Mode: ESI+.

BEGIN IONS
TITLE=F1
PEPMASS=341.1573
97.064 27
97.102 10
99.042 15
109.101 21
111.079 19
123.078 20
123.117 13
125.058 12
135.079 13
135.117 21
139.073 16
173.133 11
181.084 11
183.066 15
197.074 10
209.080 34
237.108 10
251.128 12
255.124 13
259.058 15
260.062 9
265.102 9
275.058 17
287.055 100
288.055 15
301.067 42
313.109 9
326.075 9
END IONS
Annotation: Best ion formula, uncertain: C15H26NaO7+. The call may need more than this one scan. RT = 5.4 min

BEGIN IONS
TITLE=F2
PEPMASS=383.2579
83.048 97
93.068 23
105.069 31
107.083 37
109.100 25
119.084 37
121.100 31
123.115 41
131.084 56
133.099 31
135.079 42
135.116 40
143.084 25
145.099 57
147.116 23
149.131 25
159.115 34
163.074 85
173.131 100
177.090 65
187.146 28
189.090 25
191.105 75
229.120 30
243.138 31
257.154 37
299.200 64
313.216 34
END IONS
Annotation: Best ion formula, uncertain: C25H35O3+. A better scan would help confirm this. RT = 5.5 min.
Peaks: 229.120: C15H17O2+; 191.105: C12H15O2+; 189.090: C12H13O2+; 187.146: C14H19+; 177.090: C11H13O2+; 173.131: C13H17+; 163.074: C10H11O2+; 159.115: C12H15+; 149.131: C11H17+; 147.116: C11H15+; 145.099: C11H13+; 143.084: C11H11+; 135.116: C10H15+; 135.079: C9H11O+; 131.084: C10H11+; 123.115: C9H15+; 121.100: C9H13+; 119.084: C9H11+; 109.100: C8H13+; 105.069: C8H9+; 83.048: C5H7O+

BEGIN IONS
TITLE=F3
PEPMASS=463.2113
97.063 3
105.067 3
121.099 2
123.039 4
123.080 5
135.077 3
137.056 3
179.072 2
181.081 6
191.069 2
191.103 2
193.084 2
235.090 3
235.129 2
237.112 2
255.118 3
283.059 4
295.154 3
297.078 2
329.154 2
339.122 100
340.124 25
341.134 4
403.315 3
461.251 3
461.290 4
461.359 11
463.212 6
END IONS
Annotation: Best ion formula, uncertain: C28H31O6+. A better scan would help confirm this. RT = 6.5 min

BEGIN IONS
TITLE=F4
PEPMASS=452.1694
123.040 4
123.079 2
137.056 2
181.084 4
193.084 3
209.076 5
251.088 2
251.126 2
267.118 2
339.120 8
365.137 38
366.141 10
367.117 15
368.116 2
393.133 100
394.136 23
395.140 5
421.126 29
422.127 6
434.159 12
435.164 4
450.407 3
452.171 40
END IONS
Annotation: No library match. Tentative formulas, best first: C20H31NNaO7S+ (score 0.13, explains 79%). RT = 6.6 min

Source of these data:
Sample origin: Liua muriformis
MS platform: impact HD
Preparation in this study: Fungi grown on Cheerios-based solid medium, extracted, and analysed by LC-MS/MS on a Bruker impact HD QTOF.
Material: fungal culture extract
Medium: Cheerios-based medium
Dataset: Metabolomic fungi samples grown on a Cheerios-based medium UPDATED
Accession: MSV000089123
